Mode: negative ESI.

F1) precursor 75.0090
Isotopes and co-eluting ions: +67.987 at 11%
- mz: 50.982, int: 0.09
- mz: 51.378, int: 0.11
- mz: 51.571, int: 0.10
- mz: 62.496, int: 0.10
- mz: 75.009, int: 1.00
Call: Best ion formula, uncertain: C2H3O3-. Possibly formed in the source. Eluted at 13.9 min. Energy setting: 53.

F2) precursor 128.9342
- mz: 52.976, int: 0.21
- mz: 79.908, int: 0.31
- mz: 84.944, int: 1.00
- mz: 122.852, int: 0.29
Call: Likely inorganic or metal-containing ion. The spectrum may be mixed. Eluted at 14.7 min. Energy setting: 53.

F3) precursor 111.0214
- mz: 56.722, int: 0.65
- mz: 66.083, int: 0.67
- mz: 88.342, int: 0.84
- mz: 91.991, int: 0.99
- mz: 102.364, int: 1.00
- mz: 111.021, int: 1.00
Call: Likely inorganic or metal-containing ion. This scan alone may not settle the call. Eluted at 14.3 min. Energy setting: 53.

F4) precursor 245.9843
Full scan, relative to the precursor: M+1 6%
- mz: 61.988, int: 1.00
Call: Candidate ion formulas, none certain: C4H9NO7PS- 0.24. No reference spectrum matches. Eluted at 14.0 min. Energy setting: 53.

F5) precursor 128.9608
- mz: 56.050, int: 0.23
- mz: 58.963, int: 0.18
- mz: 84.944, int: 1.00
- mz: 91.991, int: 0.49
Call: Likely inorganic or metal-containing ion. This scan alone may not settle the call. The spectrum may be mixed. Eluted at 13.9 min. Energy setting: 53.

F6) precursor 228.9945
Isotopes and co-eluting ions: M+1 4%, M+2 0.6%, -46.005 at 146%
- mz: 68.996, int: 1.00 CF3- (C3H3F3O4 lost)
- mz: 69.999, int: 0.32
- mz: 92.871, int: 0.09
- mz: 112.987, int: 0.17
- mz: 113.990, int: 0.26
- mz: 216.060, int: 0.09
Call: The ion is C4H3F6O4-. Likely class: Organooxygen compounds. This scan alone may not settle the call. Eluted at 14.0 min. Energy setting: 53.

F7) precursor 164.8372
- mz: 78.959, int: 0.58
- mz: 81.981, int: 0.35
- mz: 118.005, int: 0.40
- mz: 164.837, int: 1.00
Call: Likely inorganic or metal-containing ion. This scan alone may not settle the call. Eluted at 14.5 min. Energy setting: 53.

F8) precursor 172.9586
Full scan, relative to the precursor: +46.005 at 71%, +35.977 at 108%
- mz: 50.047, int: 0.11
- mz: 76.971, int: 0.23 CHO2S- (CH4O3S lost)
- mz: 91.994, int: 0.19
- mz: 128.880, int: 0.21
- mz: 154.949, int: 1.00 C2H3O4S2- (H2O lost)
Call: Best ion formula, uncertain: C2H5O5S2-. Another ion of the same compound would help confirm this. Eluted at 14.6 min. Energy setting: 53.

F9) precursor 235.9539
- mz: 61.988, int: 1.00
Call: Candidate ion formulas, none certain: C5H3ClN3O4S- 0.11. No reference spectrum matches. Eluted at 14.2 min. Energy setting: 53.

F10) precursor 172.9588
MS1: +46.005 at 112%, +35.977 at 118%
- mz: 64.929, int: 0.11
- mz: 76.970, int: 0.26 CHO2S- (CH4O3S lost)
- mz: 90.954, int: 0.10
- mz: 154.949, int: 1.00 C2H3O4S2- (H2O lost)
- mz: 172.959, int: 0.16 precursor
Call: Best ion formula, uncertain: C2H5O5S2-. Another ion of the same compound would help confirm this. Eluted at 14.2 min. Energy setting: 53.

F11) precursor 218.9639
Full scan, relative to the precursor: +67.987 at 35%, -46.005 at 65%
- mz: 61.988, int: 0.13
- mz: 68.996, int: 0.11
- mz: 76.025, int: 0.12
- mz: 91.988, int: 0.13
- mz: 91.993, int: 0.18
- mz: 154.949, int: 1.00 C2H3O4S2- (CH2O2 + H2O lost)
- mz: 209.874, int: 0.12
Call: Best ion formula, uncertain: C3H7O7S2-. This scan alone may not settle the call. Eluted at 14.7 min. Energy setting: 53.

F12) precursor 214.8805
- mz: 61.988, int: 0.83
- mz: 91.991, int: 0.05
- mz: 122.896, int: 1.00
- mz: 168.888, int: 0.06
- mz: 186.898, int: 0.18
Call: Likely inorganic or metal-containing ion. Eluted at 14.4 min. Energy setting: 53.

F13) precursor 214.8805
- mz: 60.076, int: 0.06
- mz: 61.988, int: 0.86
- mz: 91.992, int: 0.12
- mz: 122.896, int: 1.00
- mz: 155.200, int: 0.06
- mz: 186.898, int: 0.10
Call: Likely inorganic or metal-containing ion. Eluted at 14.0 min. Energy setting: 53.

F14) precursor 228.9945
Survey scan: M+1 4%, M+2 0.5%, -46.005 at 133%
- mz: 68.996, int: 1.00 CF3- (C3H3F3O4 lost)
- mz: 112.987, int: 0.26
- mz: 182.990, int: 0.07 C3HF6O2- (CH2O2 lost)
Call: Best ion formula, uncertain: C4H3F6O4-. Eluted at 14.5 min. Energy setting: 53.

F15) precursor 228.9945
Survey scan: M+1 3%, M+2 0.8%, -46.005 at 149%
- mz: 68.996, int: 1.00 CF3- (C3H3F3O4 lost)
- mz: 112.987, int: 0.27
- mz: 182.990, int: 0.07 C3HF6O2- (CH2O2 lost)
Call: Best ion formula, uncertain: C4H3F6O4-. Eluted at 14.1 min. Energy setting: 53.

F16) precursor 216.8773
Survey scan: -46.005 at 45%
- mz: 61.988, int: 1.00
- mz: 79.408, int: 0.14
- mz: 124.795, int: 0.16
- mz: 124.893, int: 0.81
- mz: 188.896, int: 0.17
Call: Likely inorganic or metal-containing ion. Eluted at 14.4 min. Energy setting: 53.

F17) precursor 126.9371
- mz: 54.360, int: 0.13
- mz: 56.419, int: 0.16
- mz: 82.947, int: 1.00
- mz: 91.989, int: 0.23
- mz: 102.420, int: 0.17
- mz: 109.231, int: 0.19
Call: Likely inorganic or metal-containing ion. This scan alone may not settle the call. Eluted at 14.0 min. Energy setting: 53.

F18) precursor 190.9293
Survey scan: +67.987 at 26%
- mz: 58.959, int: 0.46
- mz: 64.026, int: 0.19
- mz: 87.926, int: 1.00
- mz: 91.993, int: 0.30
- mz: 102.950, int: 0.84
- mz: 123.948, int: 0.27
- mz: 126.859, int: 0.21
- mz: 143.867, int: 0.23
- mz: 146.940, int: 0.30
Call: Likely inorganic or metal-containing ion. Eluted at 14.6 min. Energy setting: 53.

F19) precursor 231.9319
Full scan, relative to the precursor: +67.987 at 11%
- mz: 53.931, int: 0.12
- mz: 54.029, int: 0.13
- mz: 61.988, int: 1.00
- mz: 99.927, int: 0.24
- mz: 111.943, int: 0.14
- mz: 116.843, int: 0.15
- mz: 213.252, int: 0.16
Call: Likely inorganic or metal-containing ion. This scan alone may not settle the call. Eluted at 14.1 min. Energy setting: 53.

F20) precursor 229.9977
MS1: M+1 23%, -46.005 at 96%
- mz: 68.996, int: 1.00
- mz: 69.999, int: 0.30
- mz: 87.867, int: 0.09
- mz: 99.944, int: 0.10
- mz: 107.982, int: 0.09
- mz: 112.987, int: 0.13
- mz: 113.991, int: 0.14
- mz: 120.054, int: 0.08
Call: Best ion formula, uncertain: C4H3F6O4-. What was isolated is the M+1 isotope of that ion. Eluted at 14.4 min. Energy setting: 53.

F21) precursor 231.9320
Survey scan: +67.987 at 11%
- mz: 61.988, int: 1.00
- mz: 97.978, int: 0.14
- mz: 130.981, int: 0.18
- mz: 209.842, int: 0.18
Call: Likely inorganic or metal-containing ion. This scan alone may not settle the call. Eluted at 14.5 min. Energy setting: 53.

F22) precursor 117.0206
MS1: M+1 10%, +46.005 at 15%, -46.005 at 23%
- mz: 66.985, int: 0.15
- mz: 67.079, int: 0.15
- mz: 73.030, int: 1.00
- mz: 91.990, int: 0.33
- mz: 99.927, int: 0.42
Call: Best ion formula, uncertain: C5HN4-. Another ion of the same compound would help confirm this. Much of the strong signal is not assigned to this ion. Eluted at 14.2 min. Energy setting: 53.

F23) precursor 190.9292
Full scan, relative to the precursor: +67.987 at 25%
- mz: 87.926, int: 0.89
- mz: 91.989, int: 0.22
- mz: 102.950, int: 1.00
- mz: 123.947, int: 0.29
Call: Likely inorganic or metal-containing ion. Eluted at 14.2 min. Energy setting: 53.

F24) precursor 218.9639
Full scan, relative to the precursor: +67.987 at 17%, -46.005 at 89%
- mz: 53.078, int: 0.09
- mz: 71.935, int: 0.10
- mz: 76.971, int: 0.18 CHO2S- (C2H6O5S lost)
- mz: 91.989, int: 0.14
- mz: 91.993, int: 0.14
- mz: 154.949, int: 1.00 C2H3O4S2- (CH2O2 + H2O lost)
- mz: 172.959, int: 0.19 C2H5O5S2- (CH2O2 lost)
Call: Best ion formula, uncertain: C3H7O7S2-. Eluted at 14.2 min. Energy setting: 53.

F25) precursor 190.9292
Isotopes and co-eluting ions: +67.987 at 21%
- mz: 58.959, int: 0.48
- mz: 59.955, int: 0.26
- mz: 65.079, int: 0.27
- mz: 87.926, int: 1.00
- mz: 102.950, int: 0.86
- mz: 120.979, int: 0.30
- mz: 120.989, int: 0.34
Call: Likely inorganic or metal-containing ion. This scan alone may not settle the call. Eluted at 13.8 min. Energy setting: 53.

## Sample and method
MS platform: Thermo Q Exactive Orbitrap
Run type: blank
Project: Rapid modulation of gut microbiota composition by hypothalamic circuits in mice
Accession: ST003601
